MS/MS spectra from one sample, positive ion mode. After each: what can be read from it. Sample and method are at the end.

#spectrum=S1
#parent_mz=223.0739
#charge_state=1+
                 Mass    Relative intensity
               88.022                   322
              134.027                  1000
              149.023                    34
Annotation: [M+H]+ of C7H14N2O4S, probably Cystathionine, NC(CCSCC(N)C(=O)O)C(=O)O. Likely class: Carboxylic acids and derivatives. Confidence 0.88. Observed at 524 s. Collision energy 35.
Candidates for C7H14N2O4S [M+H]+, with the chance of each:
  Cystathionine, NC(CCSCC(N)C(=O)O)C(=O)O 88%
  other 12%
Assigned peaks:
  134.027 = C4H8NO2S+ loss of C3H7NO2
  88.022 = C3H6NS+ loss of C4H9NO4

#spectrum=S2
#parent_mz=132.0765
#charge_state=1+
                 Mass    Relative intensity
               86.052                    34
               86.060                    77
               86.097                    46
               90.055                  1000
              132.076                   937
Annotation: [M+H]+ of C4H9N3O2; best candidate, uncertain: Creatine, CN(CC(=O)O)C(=N)N. Likely class: Carboxylic acids and derivatives. Confidence 0.68. Observed at 530 s. Collision energy 35.
Candidates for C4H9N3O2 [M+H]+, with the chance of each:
  Creatine, CN(CC(=O)O)C(=N)N 68%
  other 32%
Assigned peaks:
  132.076 = precursor
  90.055 = C3H8NO2+ loss of CH2N2

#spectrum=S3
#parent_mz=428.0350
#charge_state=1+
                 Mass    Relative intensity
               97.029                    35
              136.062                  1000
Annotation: [M+H]+ of C10H15N5O10P2; best candidate, uncertain: Adenosine 5'-diphosphate, Nc1ncnc2c1ncn2C1OC(COP(=O)(O)OP(=O)(O)O)C(O)C1O. Likely class: Purine nucleotides. Confidence 0.69. Observed at 530 s. Collision energy 35.
Candidates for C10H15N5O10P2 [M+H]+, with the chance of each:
  Adenosine 5'-diphosphate, Nc1ncnc2c1ncn2C1OC(COP(=O)(O)OP(=O)(O)O)C(O)C1O 69%
  Adenosine 3',5'-diphosphate, Nc1ncnc2c1ncn2C1OC(COP(=O)(O)O)C(OP(=O)(O)O)C1O 5%
  other 26%
Assigned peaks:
  136.062 = C5H6N5+

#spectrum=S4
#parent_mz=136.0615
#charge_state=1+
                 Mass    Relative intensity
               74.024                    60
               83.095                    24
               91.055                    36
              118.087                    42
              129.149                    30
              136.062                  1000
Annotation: Ion formula probably C5H6N5+. May be an in-source fragment. The spectrum may be mixed. Observed at 539 s. Collision energy 35.

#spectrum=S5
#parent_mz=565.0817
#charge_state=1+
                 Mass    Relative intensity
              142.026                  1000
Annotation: Tentative formulas, best first: C16H27N2O16P2+, score 0.38. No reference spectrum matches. Observed at 534 s. Collision energy 35.

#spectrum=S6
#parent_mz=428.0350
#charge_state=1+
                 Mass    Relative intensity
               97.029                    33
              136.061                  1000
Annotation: [M+H]+ of C10H15N5O10P2; best candidate, uncertain: Adenosine 5'-diphosphate, Nc1ncnc2c1ncn2C1OC(COP(=O)(O)OP(=O)(O)O)C(O)C1O. Likely class: Purine nucleotides. Confidence 0.69. Observed at 509 s. Collision energy 35.
Candidates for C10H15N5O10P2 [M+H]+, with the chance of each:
  Adenosine 5'-diphosphate, Nc1ncnc2c1ncn2C1OC(COP(=O)(O)OP(=O)(O)O)C(O)C1O 69%
  Adenosine 3',5'-diphosphate, Nc1ncnc2c1ncn2C1OC(COP(=O)(O)O)C(OP(=O)(O)O)C1O 5%
  other 26%
Assigned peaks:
  136.061 = C5H6N5+

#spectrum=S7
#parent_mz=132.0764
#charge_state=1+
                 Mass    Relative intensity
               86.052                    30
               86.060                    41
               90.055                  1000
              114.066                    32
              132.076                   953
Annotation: [M+H]+ of C4H9N3O2; best candidate, uncertain: Creatine, CN(CC(=O)O)C(=N)N. Likely class: Carboxylic acids and derivatives. Confidence 0.68. Observed at 508 s. Collision energy 35.
Candidates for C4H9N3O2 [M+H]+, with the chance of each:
  Creatine, CN(CC(=O)O)C(=N)N 68%
  other 32%
Assigned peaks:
  132.076 = precursor
  90.055 = C3H8NO2+ loss of CH2N2

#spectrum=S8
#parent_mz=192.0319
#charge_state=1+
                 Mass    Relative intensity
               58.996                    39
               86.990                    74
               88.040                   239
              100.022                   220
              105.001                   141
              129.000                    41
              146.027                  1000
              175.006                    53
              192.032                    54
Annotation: [M+H]+ of C6H9NO4S; best candidate, uncertain: 2-methyl-1,3-thiazolidine-2,4-dicarboxylic acid, CC1(C(=O)O)NC(C(=O)O)CS1. Likely class: Carboxylic acids and derivatives. Confidence 0.50. Observed at 515 s. Collision energy 35.
Candidates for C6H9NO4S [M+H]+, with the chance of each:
  2-methyl-1,3-thiazolidine-2,4-dicarboxylic acid, CC1(C(=O)O)NC(C(=O)O)CS1 50%
  2-(carboxymethyl)-1,3-thiazolidine-4-carboxylic acid, O=C(O)CC1NC(C(=O)O)CS1 8%
  2-methyl-1,3-thiazolidine-2,5-dicarboxylic acid, CC1(C(=O)O)NCC(C(=O)O)S1 5%
  thiomorpholine-3,5-dicarboxylic acid, O=C(O)C1CSCC(C(=O)O)N1 4%
  other 33%
Assigned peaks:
  192.032 = precursor
  175.006 = C6H7O4S+ loss of NH3
  146.027 = C5H8NO2S+ loss of CH2O2
  129.000 = C5H5O2S+ loss of CH5NO2
  105.001 = C3H5O2S+ loss of C3H5NO2
  100.022 = C4H6NS+ loss of C2H4O4
  88.040 = C3H6NO2+ loss of C3H4O2S
  86.990 = C3H3OS+ loss of C3H7NO3

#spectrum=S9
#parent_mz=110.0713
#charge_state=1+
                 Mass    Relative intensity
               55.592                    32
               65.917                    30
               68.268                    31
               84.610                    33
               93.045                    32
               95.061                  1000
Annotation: Ion formula probably C5H8N3+. May be an in-source fragment. Observed at 502 s. Collision energy 35.

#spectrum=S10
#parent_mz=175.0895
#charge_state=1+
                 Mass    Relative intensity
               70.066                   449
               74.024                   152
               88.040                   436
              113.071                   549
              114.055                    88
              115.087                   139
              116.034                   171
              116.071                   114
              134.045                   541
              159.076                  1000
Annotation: By mass alone: 115.087 C5H11N2O+, 113.071 C5H9N2O+, 70.066 C4H8N+. Commonly read as 70.066 (proline immonium), though other structures fit. No formula scored well. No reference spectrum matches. Observed at 537 s. Collision energy 35.

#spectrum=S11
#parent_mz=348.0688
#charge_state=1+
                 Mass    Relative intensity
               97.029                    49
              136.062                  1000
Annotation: [M+H]+ of C10H14N5O7P, probably adenosine 5'-monophosphate, Nc1ncnc2c1ncn2C1OC(COP(=O)(O)O)C(O)C1O. Likely class: Purine nucleotides. Confidence 0.78. Observed at 512 s. Collision energy 35.
Candidates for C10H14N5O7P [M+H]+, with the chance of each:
  adenosine 5'-monophosphate, Nc1ncnc2c1ncn2C1OC(COP(=O)(O)O)C(O)C1O 78%
  2'-Adenylic acid, Nc1ncnc2c1ncn2C1OC(CO)C(O)C1OP(=O)(O)O 4%
  other 18%
Assigned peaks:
  136.062 = C5H6N5+ protonated adenine
  97.029 = C5H5O2+

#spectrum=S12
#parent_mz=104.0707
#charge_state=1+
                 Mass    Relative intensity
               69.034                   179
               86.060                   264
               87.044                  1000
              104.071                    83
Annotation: [M+H]+ of C4H9NO2, probably gamma-Aminobutyric acid, NCCCC(=O)O. Confidence 0.75. Observed at 499 s. Collision energy 35.
Candidates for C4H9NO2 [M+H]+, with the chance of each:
  gamma-Aminobutyric acid, NCCCC(=O)O 75%
  other 25%
Assigned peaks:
  104.071 = precursor
  87.044 = C4H7O2+ loss of NH3
  86.060 = C4H8NO+ loss of H2O
  69.034 = C4H5O+ loss of H2O + NH3

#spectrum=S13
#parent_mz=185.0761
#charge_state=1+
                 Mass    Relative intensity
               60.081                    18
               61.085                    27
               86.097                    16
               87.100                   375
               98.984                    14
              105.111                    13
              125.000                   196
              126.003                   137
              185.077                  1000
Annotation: Composition C5H15NO4P+; not identified further. The selected precursor is its M+1 isotope peak. Observed at 493 s. Collision energy 35.

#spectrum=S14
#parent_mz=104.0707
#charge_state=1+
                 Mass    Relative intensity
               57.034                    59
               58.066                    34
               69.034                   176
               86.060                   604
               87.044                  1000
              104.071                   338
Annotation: [M+H]+ of C4H9NO2, probably gamma-Aminobutyric acid, NCCCC(=O)O. Confidence 0.75. Observed at 521 s. Collision energy 35.
Candidates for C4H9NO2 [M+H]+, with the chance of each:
  gamma-Aminobutyric acid, NCCCC(=O)O 75%
  other 25%
Assigned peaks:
  104.071 = precursor
  87.044 = C4H7O2+ loss of NH3
  86.060 = C4H8NO+ loss of H2O
  69.034 = C4H5O+ loss of H2O + NH3
  57.034 = C3H5O+ loss of CH5NO

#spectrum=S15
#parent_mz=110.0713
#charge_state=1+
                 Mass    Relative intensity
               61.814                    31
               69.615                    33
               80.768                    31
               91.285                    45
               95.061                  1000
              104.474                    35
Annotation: Ion formula probably C5H8N3+. A better scan would help confirm this. Observed at 527 s. Collision energy 35.

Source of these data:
Species: Mus musculus
Instrument: Thermo Q Exactive Orbitrap
Run details: health: diabetic pregnancy (hyperglycemic); time: embryonic day 18; treatment: 13C-glucose infusion of dam for 3 hours; material: fetal brain; genotype: Akita diabetic dam; chromatography: HILIC; SeQuant ZIC-HILIC (150 x 2.1mm,5um)
Study: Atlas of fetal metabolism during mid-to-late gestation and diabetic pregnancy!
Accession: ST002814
